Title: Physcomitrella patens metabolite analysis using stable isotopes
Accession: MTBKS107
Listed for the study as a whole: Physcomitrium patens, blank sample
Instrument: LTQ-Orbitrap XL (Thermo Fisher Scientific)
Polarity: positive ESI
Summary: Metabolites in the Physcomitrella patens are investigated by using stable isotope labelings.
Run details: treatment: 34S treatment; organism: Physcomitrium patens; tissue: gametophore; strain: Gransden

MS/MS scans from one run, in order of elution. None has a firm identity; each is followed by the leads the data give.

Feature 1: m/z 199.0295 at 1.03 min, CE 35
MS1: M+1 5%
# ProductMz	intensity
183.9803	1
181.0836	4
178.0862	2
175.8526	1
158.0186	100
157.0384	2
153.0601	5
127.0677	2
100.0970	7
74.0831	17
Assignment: Reads as inorganic or metal-containing ion. This scan alone may not settle the call. (p = 0.78)

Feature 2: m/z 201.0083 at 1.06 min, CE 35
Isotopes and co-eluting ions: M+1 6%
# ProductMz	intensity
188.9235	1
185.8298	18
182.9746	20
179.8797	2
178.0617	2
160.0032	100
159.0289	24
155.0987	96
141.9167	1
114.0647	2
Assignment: Reads as inorganic or metal-containing ion. This scan alone may not settle the call. (p = 0.78)

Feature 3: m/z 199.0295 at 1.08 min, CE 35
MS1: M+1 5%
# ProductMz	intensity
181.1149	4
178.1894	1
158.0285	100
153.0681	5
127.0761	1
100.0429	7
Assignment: Reads as inorganic or metal-containing ion. This scan alone may not settle the call. (p = 0.78)

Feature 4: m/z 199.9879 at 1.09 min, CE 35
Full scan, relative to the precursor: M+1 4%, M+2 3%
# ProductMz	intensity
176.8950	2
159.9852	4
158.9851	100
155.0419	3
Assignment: Reads as inorganic or metal-containing ion. (p = 0.65)

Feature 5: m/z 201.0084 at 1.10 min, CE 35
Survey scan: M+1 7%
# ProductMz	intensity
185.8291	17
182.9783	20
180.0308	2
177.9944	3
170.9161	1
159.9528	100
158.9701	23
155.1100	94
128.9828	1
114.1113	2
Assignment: Reads as inorganic or metal-containing ion. This scan alone may not settle the call. (p = 0.78)

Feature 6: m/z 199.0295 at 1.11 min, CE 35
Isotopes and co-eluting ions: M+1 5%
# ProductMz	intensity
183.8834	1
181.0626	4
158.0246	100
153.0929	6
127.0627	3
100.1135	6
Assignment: Reads as inorganic or metal-containing ion. This scan alone may not settle the call. (p = 0.78)

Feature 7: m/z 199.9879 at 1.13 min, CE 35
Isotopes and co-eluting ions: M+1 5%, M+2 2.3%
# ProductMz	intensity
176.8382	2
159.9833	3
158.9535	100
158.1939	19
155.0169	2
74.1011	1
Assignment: Reads as inorganic or metal-containing ion. (p = 0.65)

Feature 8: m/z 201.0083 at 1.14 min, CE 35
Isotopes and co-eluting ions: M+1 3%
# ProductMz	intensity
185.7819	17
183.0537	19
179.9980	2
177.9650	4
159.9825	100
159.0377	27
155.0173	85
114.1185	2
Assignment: Reads as inorganic or metal-containing ion. This scan alone may not settle the call. (p = 0.78)

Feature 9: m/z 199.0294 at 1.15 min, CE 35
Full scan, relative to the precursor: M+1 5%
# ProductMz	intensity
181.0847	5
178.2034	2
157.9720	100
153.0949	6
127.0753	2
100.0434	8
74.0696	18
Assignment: Reads as inorganic or metal-containing ion. This scan alone may not settle the call. (p = 0.78)

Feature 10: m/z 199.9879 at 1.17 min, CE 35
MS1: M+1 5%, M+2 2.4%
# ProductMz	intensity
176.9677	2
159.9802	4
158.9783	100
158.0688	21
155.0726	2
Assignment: Reads as inorganic or metal-containing ion. (p = 0.65)

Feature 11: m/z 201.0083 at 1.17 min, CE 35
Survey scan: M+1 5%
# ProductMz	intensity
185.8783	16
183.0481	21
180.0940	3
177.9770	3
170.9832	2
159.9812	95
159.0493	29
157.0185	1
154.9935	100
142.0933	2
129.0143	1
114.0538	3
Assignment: Reads as inorganic or metal-containing ion. This scan alone may not settle the call. (p = 0.78)

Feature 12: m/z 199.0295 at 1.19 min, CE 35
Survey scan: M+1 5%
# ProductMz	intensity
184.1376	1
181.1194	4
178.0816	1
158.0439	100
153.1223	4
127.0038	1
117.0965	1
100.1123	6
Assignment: Reads as inorganic or metal-containing ion. This scan alone may not settle the call. (p = 0.78)

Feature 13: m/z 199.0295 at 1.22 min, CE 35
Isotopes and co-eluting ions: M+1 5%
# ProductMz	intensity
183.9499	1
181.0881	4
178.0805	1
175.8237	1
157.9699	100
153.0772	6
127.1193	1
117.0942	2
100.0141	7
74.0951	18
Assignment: Reads as inorganic or metal-containing ion. This scan alone may not settle the call. (p = 0.78)

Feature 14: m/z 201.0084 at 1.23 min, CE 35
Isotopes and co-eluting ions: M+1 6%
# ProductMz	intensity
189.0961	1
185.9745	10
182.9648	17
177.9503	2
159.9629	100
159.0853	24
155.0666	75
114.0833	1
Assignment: Reads as inorganic or metal-containing ion. This scan alone may not settle the call. (p = 0.78)

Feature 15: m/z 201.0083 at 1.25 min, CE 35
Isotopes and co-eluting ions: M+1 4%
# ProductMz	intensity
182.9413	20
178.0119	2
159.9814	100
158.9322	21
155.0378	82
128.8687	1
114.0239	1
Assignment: Reads as inorganic or metal-containing ion. This scan alone may not settle the call. (p = 0.78)

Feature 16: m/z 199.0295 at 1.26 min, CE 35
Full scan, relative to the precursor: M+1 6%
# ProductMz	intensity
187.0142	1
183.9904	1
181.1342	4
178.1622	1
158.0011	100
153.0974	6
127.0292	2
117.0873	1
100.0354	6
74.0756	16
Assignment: Reads as inorganic or metal-containing ion. This scan alone may not settle the call. (p = 0.78)

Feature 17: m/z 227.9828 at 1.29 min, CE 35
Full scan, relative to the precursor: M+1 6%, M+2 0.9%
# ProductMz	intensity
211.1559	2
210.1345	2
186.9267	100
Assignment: Reads as inorganic or metal-containing ion. This scan alone may not settle the call. (p = 0.78)

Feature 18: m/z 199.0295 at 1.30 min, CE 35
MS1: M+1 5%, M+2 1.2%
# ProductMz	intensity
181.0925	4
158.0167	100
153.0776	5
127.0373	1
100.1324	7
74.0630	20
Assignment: Reads as inorganic or metal-containing ion. This scan alone may not settle the call. (p = 0.78)

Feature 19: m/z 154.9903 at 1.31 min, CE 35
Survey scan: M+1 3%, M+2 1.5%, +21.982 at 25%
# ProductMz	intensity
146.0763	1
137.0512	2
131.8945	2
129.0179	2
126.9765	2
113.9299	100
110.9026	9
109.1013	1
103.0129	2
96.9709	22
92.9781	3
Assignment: Reads as inorganic or metal-containing ion. This scan alone may not settle the call. (p = 0.78)
